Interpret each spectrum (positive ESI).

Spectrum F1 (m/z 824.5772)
• (184.072 22)
• (509.187 1)
• (621.311 10)
• (638.335 3)
• (704.301 8)
• (720.284 3)
• (722.311 4)
• (722.334 2)
• (740.335 1)
• (764.321 1)
• (764.359 3)
• (782.354 2)
• (806.568 100) <C44H82NNaO8P+ (loss of H2O)>
• (824.580 72) <C44H84NNaO9P+ (precursor)>
Annotation: Probably PC 36:2;O, C44H84NO9P, as [M+Na]+. This ion alone may not settle the call. Estimated probability 0.74. Eluted at 285 s.

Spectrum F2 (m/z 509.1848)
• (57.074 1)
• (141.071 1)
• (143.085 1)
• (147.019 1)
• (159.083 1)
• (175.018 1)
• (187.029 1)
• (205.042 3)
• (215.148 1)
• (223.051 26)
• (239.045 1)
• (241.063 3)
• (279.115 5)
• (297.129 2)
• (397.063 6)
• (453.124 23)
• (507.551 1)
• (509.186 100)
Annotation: Likely metal adduct ion. Estimated probability 0.66. Eluted at 285 s.

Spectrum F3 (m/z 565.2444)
• (57.074 1)
• (159.081 1)
• (175.017 1)
• (205.041 1)
• (213.161 1)
• (215.143 3)
• (223.053 17) <C11H12O3P+>
• (241.063 2)
• (271.207 5) <C19H27O+>
• (279.115 12) <C15H20O3P+>
• (297.129 2)
• (321.029 1)
• (335.178 7)
• (377.089 1)
• (397.063 5) <C17H19O7P2+ (loss of C12H24)>
• (453.124 21) <C21H27O7P2+ (loss of C8H16)>
• (509.186 70) <C25H35O7P2+ (loss of C4H8)>
• (565.250 100) <C29H43O7P2+ (precursor)>
Annotation: Tentative composition C29H43O7P2+. Estimated probability 0.58. Eluted at 285 s.

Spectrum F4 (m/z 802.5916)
• (182.189 1)
• (184.073 18) <C5H15NO4P+>
• (185.075 2)
• (186.074 1)
• (643.293 5)
• (644.294 21)
• (719.264 4)
• (784.584 100) <C44H83NO8P+ (loss of H2O)>
• (802.596 30) <C44H85NO9P+ (precursor)>
Annotation: Likely formula C44H84NO9P ([M+H]+, ion C44H85NO9P+). Class: Glycerophospholipids. Estimated probability 0.77. Eluted at 287 s.

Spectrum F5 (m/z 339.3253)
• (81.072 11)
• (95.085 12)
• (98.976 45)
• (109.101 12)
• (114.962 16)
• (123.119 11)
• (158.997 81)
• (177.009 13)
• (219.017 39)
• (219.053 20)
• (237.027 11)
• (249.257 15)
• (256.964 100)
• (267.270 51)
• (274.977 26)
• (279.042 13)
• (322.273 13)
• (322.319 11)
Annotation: Tentative composition C22H43O2+. This ion alone may not settle the call. Eluted at 296 s.

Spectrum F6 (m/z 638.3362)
• (335.177 1)
• (377.092 1)
• (453.123 2)
• (509.186 10) <C25H35O7P2+ (loss of C8H19N)>
• (535.237 2)
• (565.248 19) <C29H43O7P2+ (loss of C4H11N)>
• (591.299 2)
• (621.311 100) <C33H51O7P2+ (loss of NH3)>
• (638.338 10) <C33H54NO7P2+ (precursor)>
Annotation: Tentative composition C33H54NO7P2+. Estimated probability 0.59. Eluted at 299 s.
Candidates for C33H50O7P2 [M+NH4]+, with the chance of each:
CC(C)(C)c1ccc(OP2OCC3(CO2)COP(=O)(Oc2ccc(C(C)(C)C)cc2C(C)(C)C)OC3)c(C(C)(C)C)c1 (0.29)
something else (0.71)

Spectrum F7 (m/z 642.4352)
• (105.071 14) <C8H9+>
• (119.046 1)
• (129.054 2)
• (385.299 7)
• (505.339 3)
• (505.359 1)
• (519.333 4)
• (601.439 2)
• (607.403 2)
• (625.315 3)
• (625.332 1)
• (625.409 100) <C38H57O7+ (loss of NH3)>
• (642.435 40) <C38H60NO7+ (precursor)>
Annotation: Tentative composition C38H60NO7+. Estimated probability 0.51. Eluted at 301 s.
Candidates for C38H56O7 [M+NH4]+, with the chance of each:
CCCCCCCCCCCCCCCC(=O)OCC(O)C1OC(c2ccc(C)cc2)OC2COC(c3ccc(C)cc3)OC21 (in silico) (0.10)
something else (0.90)

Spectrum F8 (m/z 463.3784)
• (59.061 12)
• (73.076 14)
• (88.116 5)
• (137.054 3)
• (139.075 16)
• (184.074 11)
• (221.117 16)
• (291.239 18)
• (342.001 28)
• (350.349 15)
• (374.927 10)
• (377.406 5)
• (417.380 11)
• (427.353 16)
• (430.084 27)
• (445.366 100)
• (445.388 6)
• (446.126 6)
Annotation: Tentative composition C29H51O4+. Eluted at 304 s.

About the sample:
Method: positive mode
Run type: pooled QC
Study: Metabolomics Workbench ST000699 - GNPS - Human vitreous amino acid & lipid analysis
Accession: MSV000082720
